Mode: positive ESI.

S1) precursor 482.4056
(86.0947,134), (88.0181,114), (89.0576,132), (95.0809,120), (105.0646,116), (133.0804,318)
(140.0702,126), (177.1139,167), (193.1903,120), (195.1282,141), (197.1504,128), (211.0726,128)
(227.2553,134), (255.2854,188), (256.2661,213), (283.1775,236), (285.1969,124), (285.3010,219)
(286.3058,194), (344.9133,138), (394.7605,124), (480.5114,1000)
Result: Tentative composition C25H56NO7+. This spectrum alone may not be enough to confirm it. Some main peaks are unassigned, so the spectrum may be mixed. Retention 480 s.

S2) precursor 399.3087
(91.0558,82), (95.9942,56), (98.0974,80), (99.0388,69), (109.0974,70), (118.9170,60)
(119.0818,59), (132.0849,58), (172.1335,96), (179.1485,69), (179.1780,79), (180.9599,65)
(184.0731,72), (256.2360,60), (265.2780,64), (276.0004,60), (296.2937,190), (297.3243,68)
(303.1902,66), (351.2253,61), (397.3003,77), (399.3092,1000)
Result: Small ions: 172.1335 C9H18NO2+, 98.0974 C6H12N+. Formula: undetermined. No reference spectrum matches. Retention 487 s.

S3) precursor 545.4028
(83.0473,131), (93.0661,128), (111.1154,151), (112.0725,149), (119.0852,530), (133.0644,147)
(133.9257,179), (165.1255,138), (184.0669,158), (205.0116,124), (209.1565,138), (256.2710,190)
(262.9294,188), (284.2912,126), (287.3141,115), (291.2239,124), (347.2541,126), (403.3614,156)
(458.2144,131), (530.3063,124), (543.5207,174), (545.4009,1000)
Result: Tentative composition C28H58NaO8+. This ion alone may not settle the call. Retention 501 s.

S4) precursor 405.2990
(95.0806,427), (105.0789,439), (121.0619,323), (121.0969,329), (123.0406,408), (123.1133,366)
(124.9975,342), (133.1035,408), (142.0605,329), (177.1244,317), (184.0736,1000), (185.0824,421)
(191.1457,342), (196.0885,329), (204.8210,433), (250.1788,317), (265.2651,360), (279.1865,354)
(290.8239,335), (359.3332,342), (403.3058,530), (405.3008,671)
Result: Small ions: 142.0605 C5H8N3O2+, 121.0969 C4H13N2O2+. Formula: undetermined. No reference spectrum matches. Retention 540 s.

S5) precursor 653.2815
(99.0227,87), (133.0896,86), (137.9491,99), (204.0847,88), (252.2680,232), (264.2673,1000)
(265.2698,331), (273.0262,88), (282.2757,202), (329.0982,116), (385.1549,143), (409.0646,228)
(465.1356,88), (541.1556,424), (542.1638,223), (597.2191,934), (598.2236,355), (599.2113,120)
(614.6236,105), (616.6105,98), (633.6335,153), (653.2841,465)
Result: Neutral losses: C4H8 to 597.2191. Formula: undetermined. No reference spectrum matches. Retention 564 s.

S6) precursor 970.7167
(118.0817,94), (184.0754,116), (185.0985,105), (264.2675,335) C18H34N+, (265.1613,100), (282.2782,150) C18H36NO+
(282.3271,133), (381.6871,117), (489.3363,95) C33H45O3+, (523.8804,100), (562.2767,94), (599.6053,94)
(610.5903,259) C42H76NO+, (611.5963,184) C39H79O4+, (612.5937,131) C38H78NO4+, (613.6011,107), (628.6021,1000) C42H78NO2+, (629.6089,580) C39H81O5+
(630.6049,185), (952.7122,245) C54H98NO12+ (H2O lost), (953.7067,126), (968.7028,150)
Result: C54H100NO13+; most likely C54H99NO13 as [M+H]+. No structure assigned. Confidence 0.87. Retention 571 s.

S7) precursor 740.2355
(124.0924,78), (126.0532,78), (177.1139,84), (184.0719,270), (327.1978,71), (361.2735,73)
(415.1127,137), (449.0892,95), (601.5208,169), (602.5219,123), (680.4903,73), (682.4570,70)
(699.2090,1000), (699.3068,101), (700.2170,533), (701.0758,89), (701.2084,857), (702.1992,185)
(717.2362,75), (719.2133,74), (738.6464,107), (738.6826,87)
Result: Tentative formulas, best first: C40H38NO13+ (score 0.21, explains 59%). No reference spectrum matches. Retention 628 s.

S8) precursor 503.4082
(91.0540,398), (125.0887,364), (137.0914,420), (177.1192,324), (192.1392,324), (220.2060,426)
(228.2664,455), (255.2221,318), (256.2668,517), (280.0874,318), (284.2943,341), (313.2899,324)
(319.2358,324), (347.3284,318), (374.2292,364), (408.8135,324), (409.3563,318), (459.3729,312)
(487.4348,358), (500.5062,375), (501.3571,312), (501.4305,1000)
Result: Tentative composition C32H55O4+. This scan alone may not settle the call. Some main peaks are unassigned, so the spectrum may be mixed. Retention 639 s.

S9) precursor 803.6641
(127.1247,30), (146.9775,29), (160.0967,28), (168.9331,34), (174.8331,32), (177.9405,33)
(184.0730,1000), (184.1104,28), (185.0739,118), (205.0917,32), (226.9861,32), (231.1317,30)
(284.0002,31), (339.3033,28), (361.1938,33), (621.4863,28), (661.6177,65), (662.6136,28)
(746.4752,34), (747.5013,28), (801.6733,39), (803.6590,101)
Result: Tentatively the lipid SM 40:1;O3 (C45H91N2O7P, [M+H]+). Confidence 0.64. Retention 644 s.

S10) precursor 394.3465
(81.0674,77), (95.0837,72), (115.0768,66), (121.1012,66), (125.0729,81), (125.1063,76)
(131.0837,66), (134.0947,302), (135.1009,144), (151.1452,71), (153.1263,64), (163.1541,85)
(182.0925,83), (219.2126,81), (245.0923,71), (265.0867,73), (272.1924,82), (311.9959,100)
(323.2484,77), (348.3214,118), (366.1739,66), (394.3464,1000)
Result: Tentative composition C28H44N+. This scan alone may not settle the call. Retention 647 s.

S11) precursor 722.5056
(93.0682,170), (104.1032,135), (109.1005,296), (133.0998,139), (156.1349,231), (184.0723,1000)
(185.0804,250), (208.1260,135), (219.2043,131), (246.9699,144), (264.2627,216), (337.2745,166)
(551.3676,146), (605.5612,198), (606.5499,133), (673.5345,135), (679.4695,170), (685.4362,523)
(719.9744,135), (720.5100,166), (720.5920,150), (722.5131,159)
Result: Tentative composition C39H74NNaO7P+. This ion alone may not settle the call. Retention 661 s.

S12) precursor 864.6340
(113.0960,166) C7H13O+, (133.0805,135), (203.0921,103) C9H15O5+, (241.1161,121), (266.2827,174) C18H36N+, (282.2872,109)
(285.3111,143), (303.3027,137) C22H39+, (342.3083,113), (502.5169,125), (520.5057,129) C34H66NO2+, (521.4904,105) C34H65O3+
(522.5242,533) C34H68NO2+, (523.5295,368), (540.5363,1000) C34H70NO3+, (540.7208,135), (541.5336,394), (542.5592,113)
(552.6700,109), (573.5418,107) C35H73O5+, (843.1984,107), (860.6503,105)
Result: Tentative composition C46H90NO13+. This scan alone may not settle the call. Confidence 0.90. Retention 663 s.

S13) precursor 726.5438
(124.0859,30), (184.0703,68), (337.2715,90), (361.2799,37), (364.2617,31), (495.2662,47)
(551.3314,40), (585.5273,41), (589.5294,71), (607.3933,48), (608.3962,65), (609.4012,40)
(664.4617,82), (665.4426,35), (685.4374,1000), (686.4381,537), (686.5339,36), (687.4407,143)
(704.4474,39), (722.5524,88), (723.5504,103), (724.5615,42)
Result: Tentative composition C41H77NO7P+. Some main peaks are unassigned, so the spectrum may be mixed. Retention 674 s.

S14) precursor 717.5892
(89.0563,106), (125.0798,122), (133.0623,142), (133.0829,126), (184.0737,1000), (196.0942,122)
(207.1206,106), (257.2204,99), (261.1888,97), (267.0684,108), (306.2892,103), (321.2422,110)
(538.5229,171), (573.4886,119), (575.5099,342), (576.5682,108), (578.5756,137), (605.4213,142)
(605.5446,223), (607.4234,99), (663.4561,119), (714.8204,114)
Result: Tentative composition C40H82N2O6P+. Retention 679 s.

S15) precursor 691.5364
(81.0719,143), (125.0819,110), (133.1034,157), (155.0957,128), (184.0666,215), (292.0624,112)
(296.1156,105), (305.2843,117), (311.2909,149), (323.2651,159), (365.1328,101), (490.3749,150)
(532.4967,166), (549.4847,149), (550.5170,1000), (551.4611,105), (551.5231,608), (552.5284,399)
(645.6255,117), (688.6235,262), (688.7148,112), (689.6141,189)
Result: Neutral losses: C2H8NO4P to 550.5170. Formula: undetermined. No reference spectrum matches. Retention 685 s.

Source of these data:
Organism listed for the study: Pseudomonas aeruginosa group
Mass spectrometer: maXis
Sample: setting: pH 5.5; health: cystic fibrosis; material: sputum culture in artificial CF medium
Data set: WinCF pH Experiments
Tags: cystic fibrosis
Accession: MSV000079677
